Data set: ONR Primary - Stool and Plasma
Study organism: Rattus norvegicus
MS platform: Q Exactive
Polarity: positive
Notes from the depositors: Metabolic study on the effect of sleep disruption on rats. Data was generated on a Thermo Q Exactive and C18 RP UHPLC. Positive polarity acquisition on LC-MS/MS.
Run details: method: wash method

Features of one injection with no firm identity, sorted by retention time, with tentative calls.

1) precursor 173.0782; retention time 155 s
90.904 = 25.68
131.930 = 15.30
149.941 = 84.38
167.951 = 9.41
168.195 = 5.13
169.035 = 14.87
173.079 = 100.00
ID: Tentative composition C6H14NaO4+. Some main peaks are unassigned, so the spectrum may be mixed.

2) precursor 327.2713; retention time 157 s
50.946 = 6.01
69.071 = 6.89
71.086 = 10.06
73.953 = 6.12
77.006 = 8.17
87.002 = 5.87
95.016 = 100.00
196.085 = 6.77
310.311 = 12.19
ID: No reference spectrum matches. Formula: undetermined. Low-mass fragments fit 71.086 C5H11+, 69.071 C5H9+.

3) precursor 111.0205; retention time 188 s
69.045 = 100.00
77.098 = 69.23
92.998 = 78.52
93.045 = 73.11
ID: Ion C2H8O3P+, likely [M+H]+ of C2H7O3P; structure open.
